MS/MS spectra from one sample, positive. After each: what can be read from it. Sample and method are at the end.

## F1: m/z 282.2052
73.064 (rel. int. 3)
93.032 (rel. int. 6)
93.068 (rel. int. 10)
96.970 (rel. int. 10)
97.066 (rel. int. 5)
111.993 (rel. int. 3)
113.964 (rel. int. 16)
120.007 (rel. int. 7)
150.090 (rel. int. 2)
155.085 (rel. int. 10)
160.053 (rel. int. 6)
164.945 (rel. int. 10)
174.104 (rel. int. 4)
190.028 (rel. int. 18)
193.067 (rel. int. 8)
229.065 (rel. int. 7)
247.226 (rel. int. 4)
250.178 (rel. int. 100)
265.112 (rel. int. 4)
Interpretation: Mass differences fit CH4O to 250.178. Formula: undetermined. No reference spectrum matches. Retention 361 s.

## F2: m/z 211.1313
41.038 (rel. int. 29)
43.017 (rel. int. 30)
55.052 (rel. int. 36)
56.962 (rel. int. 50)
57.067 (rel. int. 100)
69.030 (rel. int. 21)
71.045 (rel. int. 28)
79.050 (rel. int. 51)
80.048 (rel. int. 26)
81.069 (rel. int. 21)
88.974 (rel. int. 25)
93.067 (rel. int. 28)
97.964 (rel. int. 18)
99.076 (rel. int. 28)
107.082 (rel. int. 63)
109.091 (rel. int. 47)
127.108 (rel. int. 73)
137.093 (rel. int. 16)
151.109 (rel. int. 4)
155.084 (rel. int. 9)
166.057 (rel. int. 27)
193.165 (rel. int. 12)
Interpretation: Fragments with one fitting formula: 43.017 C2H3O+. Formula: undetermined. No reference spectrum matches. Retention 364 s.

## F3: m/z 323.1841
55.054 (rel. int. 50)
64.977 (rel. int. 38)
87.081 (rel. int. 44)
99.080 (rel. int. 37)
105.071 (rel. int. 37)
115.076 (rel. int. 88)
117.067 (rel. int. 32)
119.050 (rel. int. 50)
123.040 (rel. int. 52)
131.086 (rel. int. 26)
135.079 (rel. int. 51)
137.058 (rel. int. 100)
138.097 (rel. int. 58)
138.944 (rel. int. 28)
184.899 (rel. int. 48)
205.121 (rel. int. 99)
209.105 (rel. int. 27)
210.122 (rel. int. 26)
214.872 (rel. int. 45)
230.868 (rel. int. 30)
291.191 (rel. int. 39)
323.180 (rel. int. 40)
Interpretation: Fragments with one fitting formula: 131.086 C10H11+, 115.076 C6H11O2+, 105.071 C8H9+, 87.081 C5H11O+, 55.054 C4H7+. Formula: undetermined. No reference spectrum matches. Retention 372 s.

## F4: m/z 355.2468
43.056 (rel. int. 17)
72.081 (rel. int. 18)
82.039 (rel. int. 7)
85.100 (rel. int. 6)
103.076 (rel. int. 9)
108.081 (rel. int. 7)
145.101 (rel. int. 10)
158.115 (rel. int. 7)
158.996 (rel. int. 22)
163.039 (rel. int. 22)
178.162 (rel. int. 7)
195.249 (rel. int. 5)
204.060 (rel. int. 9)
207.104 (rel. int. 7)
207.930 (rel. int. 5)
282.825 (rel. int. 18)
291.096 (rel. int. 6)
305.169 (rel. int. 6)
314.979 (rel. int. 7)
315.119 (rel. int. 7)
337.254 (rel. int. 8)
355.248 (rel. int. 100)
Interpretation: Fragments with one fitting formula: 145.101 C11H13+, 108.081 C7H10N+, 103.076 C5H11O2+, 85.100 C6H13+, 82.039 C3H4N3+, 72.081 C4H10N+. Formula: undetermined. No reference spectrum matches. Retention 374 s.

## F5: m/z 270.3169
43.055 (rel. int. 11) <C3H7+>
55.055 (rel. int. 4) <C4H7+>
57.033 (rel. int. 2)
57.070 (rel. int. 4) <C4H9+>
72.080 (rel. int. 5) <C4H10N+ (C14H30 lost)>
85.100 (rel. int. 3)
87.984 (rel. int. 1)
93.070 (rel. int. 3)
102.129 (rel. int. 5) <C6H16N+ (C12H24 lost)>
105.071 (rel. int. 2)
109.103 (rel. int. 4)
112.992 (rel. int. 2)
121.100 (rel. int. 4)
122.987 (rel. int. 5)
123.028 (rel. int. 1)
152.104 (rel. int. 1)
184.209 (rel. int. 2)
186.221 (rel. int. 36) <C12H28N+ (C6H12 lost)>
211.111 (rel. int. 2)
240.231 (rel. int. 4)
254.250 (rel. int. 4)
270.316 (rel. int. 100) <precursor>
Interpretation: Ion formula probably C18H40N+. Likely class: Organonitrogen compounds. Retention 377 s.

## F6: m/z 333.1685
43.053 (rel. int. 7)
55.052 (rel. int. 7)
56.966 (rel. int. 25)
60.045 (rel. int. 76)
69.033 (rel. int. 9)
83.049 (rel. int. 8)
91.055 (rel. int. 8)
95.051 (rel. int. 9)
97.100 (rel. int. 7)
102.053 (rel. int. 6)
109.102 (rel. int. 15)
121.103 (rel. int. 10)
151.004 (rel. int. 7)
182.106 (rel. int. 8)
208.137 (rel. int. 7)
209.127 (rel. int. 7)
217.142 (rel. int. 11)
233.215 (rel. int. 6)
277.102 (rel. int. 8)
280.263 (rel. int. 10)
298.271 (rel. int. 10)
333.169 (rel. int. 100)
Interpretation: Fragments with one fitting formula: 109.102 C8H13+, 91.055 C7H7+, 60.045 C2H6NO+. Formula: undetermined. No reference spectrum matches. Retention 380 s.

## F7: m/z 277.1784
88.977 (rel. int. 12)
93.070 (rel. int. 10) <C7H9+ (C8H17NaO3 lost)>
93.080 (rel. int. 3)
108.052 (rel. int. 6)
110.072 (rel. int. 8)
125.057 (rel. int. 6) <C5H10NaO2+ (C10H16O lost)>
133.061 (rel. int. 17)
135.118 (rel. int. 20)
137.060 (rel. int. 9) <C8H9O2+ (C7H17NaO lost)>
140.963 (rel. int. 11)
146.933 (rel. int. 9)
149.094 (rel. int. 8) <C8H14NaO+ (C7H12O2 lost)>
163.112 (rel. int. 22) <C11H15O+ (C4H11NaO2 lost)>
192.942 (rel. int. 8)
214.861 (rel. int. 7)
218.935 (rel. int. 9)
222.150 (rel. int. 8)
226.905 (rel. int. 11)
245.152 (rel. int. 100) <C14H22NaO2+ (CH4O lost)>
246.152 (rel. int. 16)
260.102 (rel. int. 5)
277.176 (rel. int. 66) <precursor>
Interpretation: Ion formula probably C15H26NaO3+. Retention 388 s.

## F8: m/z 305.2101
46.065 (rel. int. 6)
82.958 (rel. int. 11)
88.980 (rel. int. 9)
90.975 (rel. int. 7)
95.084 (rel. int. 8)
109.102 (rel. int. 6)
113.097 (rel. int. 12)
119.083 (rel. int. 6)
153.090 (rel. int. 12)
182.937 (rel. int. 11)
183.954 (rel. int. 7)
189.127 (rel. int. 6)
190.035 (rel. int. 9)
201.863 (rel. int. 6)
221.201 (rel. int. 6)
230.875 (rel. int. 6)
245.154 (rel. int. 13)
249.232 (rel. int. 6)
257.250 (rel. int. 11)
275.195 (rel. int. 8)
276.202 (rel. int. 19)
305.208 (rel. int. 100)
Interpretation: Fragments with one fitting formula: 113.097 C7H13O+, 109.102 C8H13+, 46.065 C2H8N+. Formula: undetermined. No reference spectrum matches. Retention 390 s.

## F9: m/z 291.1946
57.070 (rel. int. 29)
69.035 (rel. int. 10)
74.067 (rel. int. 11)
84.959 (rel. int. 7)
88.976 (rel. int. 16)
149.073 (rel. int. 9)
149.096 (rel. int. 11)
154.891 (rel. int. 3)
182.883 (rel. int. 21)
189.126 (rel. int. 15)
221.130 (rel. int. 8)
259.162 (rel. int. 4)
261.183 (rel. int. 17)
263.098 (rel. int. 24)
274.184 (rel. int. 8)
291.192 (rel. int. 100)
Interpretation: Mass differences fit CH2O to 261.183. Fragments with one fitting formula: 57.070 C4H9+. Formula: undetermined. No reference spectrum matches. Retention 394 s.

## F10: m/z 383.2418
67.052 (rel. int. 2)
69.069 (rel. int. 3)
71.048 (rel. int. 4)
82.001 (rel. int. 9)
97.026 (rel. int. 2)
163.107 (rel. int. 2)
166.092 (rel. int. 3)
179.101 (rel. int. 2)
191.102 (rel. int. 3)
195.100 (rel. int. 14) <C9H16NaO3+ (C10H20O3 lost)>
207.095 (rel. int. 2)
223.131 (rel. int. 100) <C11H20NaO3+ (C8H16O3 lost)>
224.134 (rel. int. 5)
265.140 (rel. int. 7)
291.194 (rel. int. 3)
295.153 (rel. int. 36) <C14H24NaO5+ (C5H12O lost)>
296.152 (rel. int. 7)
307.225 (rel. int. 5) <C17H32NaO3+ (C2H4O3 lost)>
317.206 (rel. int. 5)
335.220 (rel. int. 42) <C18H32NaO4+ (CH4O2 lost)>
365.231 (rel. int. 3)
383.239 (rel. int. 10) <precursor>
Interpretation: C19H36NaO6+; most likely C19H36O6 as [M+Na]+. No structure assigned. This scan alone may not settle the call. Retention 398 s.

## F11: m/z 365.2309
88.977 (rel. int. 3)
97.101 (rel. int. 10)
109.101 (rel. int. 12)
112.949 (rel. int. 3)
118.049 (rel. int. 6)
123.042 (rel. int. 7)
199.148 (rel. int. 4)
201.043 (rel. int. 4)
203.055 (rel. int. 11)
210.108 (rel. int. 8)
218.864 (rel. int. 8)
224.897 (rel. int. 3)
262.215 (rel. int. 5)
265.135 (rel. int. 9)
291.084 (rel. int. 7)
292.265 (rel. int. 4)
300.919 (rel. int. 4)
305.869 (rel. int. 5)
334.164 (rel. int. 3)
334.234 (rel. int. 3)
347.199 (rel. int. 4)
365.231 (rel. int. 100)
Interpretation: Composition C19H34NaO5+; not identified further. Another ion of the same compound would help confirm this. Retention 400 s.

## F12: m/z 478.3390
44.050 (rel. int. 3)
60.045 (rel. int. 43) <C2H6NO+>
69.071 (rel. int. 4)
74.060 (rel. int. 3)
85.029 (rel. int. 6) <C4H5O2+>
95.087 (rel. int. 4)
104.070 (rel. int. 4)
206.100 (rel. int. 5)
224.114 (rel. int. 11) <C8H18NO6+>
262.254 (rel. int. 3)
280.265 (rel. int. 16) <C18H34NO+ (C6H14O7 lost)>
298.275 (rel. int. 13) <C18H36NO2+ (C6H12O6 lost)>
316.285 (rel. int. 100) <C18H38NO3+ (C6H10O5 lost)>
317.289 (rel. int. 11)
340.288 (rel. int. 4)
358.297 (rel. int. 6) <C20H40NO4+ (C4H8O4 lost)>
371.795 (rel. int. 2)
442.314 (rel. int. 2)
460.324 (rel. int. 4)
478.339 (rel. int. 34) <precursor>
Interpretation: Tentatively the lipid HexCer 18:0;O2 (C24H47NO8, [M+H]+). Retention 402 s.

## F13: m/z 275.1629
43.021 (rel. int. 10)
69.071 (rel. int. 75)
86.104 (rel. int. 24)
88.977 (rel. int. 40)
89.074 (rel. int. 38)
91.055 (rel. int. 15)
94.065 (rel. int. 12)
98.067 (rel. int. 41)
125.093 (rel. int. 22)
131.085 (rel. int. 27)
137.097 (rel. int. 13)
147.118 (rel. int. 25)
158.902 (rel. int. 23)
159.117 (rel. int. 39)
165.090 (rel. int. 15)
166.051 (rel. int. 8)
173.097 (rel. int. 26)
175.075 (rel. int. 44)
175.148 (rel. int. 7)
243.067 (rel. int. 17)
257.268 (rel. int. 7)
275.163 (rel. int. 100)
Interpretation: Fragments with one fitting formula: 159.117 C12H15+, 147.118 C11H15+, 137.097 C9H13O+, 94.065 C6H8N+, 91.055 C7H7+. Commonly read as 91.055 (benzyl or tropylium), though other structures fit. Formula: undetermined. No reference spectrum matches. Retention 403 s.

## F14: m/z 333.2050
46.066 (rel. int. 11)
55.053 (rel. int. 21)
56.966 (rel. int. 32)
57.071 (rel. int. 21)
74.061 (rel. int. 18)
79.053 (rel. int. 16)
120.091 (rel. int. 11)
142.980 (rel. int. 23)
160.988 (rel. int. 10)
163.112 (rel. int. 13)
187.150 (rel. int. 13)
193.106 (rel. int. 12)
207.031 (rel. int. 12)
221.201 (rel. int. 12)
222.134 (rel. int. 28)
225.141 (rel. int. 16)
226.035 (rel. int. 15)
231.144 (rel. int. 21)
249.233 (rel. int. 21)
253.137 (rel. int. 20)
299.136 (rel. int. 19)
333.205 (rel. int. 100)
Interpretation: Fragments with one fitting formula: 74.061 C3H8NO+, 57.071 C4H9+, 46.066 C2H8N+. Formula: undetermined. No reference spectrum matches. Retention 413 s.

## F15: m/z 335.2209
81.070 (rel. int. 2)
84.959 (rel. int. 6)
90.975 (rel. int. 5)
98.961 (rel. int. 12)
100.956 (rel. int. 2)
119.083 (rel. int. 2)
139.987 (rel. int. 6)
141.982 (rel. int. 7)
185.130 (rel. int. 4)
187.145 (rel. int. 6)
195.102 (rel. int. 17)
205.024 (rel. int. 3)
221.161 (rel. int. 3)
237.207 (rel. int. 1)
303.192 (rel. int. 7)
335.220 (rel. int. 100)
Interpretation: Ion formula probably C18H32NaO4+. Retention 420 s.

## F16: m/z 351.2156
52.999 (rel. int. 10) <CH2NaO+>
67.054 (rel. int. 23) <C5H7+>
72.080 (rel. int. 27)
81.069 (rel. int. 13)
82.003 (rel. int. 21)
83.085 (rel. int. 25) <C6H11+>
95.009 (rel. int. 13)
123.079 (rel. int. 12) <C6H12NaO+>
140.110 (rel. int. 13)
147.115 (rel. int. 19)
149.094 (rel. int. 11) <C8H14NaO+>
161.131 (rel. int. 13)
165.053 (rel. int. 18) <C7H10NaO3+ (C11H22O2 lost)>
191.105 (rel. int. 21) <C10H16NaO2+ (C8H16O3 lost)>
221.115 (rel. int. 100) <C11H18NaO3+ (C7H14O2 lost)>
232.951 (rel. int. 15)
257.112 (rel. int. 11)
259.205 (rel. int. 37)
263.127 (rel. int. 19) <C13H20NaO4+ (C5H12O lost)>
277.140 (rel. int. 13) <C14H22NaO4+ (C4H10O lost)>
286.887 (rel. int. 12)
334.311 (rel. int. 41)
Interpretation: Ion formula probably C18H32NaO5+. The call may need more than this one scan. Retention 422 s.

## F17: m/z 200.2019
41.039 (rel. int. 30) <C3H5+ (C9H21NO lost)>
43.055 (rel. int. 100) <C3H7+ (C9H19NO lost)>
44.013 (rel. int. 13) <CH2NO+ (C11H24 lost)>
55.055 (rel. int. 16) <C4H7+ (C8H19NO lost)>
57.033 (rel. int. 5) <C3H5O+ (C9H21N lost)>
57.071 (rel. int. 69) <C4H9+ (C8H17NO lost)>
64.978 (rel. int. 4)
69.070 (rel. int. 14) <C5H9+ (C7H17NO lost)>
71.049 (rel. int. 11) <C4H7O+ (C8H19N lost)>
71.087 (rel. int. 20)
74.061 (rel. int. 23) <C3H8NO+ (C9H18 lost)>
88.076 (rel. int. 54) <C4H10NO+ (C8H16 lost)>
95.086 (rel. int. 6) <C7H11+ (C5H15NO lost)>
96.962 (rel. int. 4)
97.066 (rel. int. 5) <C6H9O+ (C6H17N lost)>
102.092 (rel. int. 38) <C5H12NO+ (C7H14 lost)>
115.963 (rel. int. 4)
117.000 (rel. int. 6)
129.069 (rel. int. 5)
131.086 (rel. int. 5)
159.119 (rel. int. 9)
200.202 (rel. int. 40) <precursor>
Interpretation: Tentatively Dodecanamide, CCCCCCCCCCCC(N)=O or a related isomer (C12H25NO, [M+H]+). Retention 427 s.
Ranked candidates for C12H25NO [M+H]+: Dodecanamide, CCCCCCCCCCCC(N)=O, p=60%; not listed, p=40%

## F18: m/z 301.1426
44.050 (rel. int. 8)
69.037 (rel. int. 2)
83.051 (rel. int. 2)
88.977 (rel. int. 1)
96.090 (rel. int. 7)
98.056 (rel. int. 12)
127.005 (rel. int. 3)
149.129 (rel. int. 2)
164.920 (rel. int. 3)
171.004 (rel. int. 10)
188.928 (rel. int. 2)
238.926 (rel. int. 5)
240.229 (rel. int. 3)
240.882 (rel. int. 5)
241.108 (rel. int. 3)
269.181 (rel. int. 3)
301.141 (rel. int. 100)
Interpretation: Fragments with one fitting formula: 149.129 C6H17N2O2+, 44.050 C2H6N+. Formula: undetermined. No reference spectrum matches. Retention 431 s.

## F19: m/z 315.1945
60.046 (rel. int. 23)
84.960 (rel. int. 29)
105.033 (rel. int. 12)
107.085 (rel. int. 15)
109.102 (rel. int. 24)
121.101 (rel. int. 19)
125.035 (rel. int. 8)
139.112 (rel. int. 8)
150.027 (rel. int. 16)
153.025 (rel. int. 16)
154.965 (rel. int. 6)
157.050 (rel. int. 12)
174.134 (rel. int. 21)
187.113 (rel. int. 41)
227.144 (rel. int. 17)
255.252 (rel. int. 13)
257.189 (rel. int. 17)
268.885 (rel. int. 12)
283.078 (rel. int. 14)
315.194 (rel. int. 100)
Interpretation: Fragments with one fitting formula: 121.101 C9H13+, 109.102 C8H13+, 107.085 C8H11+. Formula: undetermined. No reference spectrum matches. Retention 433 s.

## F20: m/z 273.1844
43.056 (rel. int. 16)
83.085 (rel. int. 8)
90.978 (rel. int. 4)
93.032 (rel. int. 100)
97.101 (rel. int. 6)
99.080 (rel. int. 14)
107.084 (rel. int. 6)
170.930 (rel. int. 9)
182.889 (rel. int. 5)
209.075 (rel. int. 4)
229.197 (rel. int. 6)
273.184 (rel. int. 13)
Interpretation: Fragments with one fitting formula: 97.101 C7H13+, 83.085 C6H11+. Formula: undetermined. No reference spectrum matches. Retention 433 s.

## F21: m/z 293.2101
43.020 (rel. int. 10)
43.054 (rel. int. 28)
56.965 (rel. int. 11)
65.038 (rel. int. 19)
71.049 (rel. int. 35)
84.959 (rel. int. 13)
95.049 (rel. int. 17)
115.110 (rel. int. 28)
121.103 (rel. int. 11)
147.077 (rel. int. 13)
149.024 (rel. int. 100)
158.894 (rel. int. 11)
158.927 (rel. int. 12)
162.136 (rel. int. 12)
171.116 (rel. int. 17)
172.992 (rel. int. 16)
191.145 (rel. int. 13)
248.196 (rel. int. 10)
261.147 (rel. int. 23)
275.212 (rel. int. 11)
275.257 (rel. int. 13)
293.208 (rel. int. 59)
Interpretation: Fragments with one fitting formula: 43.054 C3H7+. Formula: undetermined. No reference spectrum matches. Retention 439 s.

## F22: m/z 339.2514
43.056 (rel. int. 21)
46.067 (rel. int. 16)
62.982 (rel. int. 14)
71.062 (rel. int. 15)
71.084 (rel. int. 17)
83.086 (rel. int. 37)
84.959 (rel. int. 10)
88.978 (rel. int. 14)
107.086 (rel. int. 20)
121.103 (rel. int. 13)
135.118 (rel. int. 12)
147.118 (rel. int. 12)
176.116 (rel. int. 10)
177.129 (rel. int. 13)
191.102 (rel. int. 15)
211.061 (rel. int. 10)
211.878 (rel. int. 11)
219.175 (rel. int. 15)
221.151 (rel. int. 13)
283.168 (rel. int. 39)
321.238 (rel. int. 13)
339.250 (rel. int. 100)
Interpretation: Fragments with one fitting formula: 135.118 C10H15+, 107.086 C8H11+, 83.086 C6H11+. Formula: undetermined. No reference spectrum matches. Retention 440 s.

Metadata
Run details: run type: pooled QC; method: positive ESI, C18, iterative data-dependent MS/MS, collision energy 20 eV
Title: Apple Fruit Methanolic Extraction of Metabolites - Data Dependent LC-MSMS
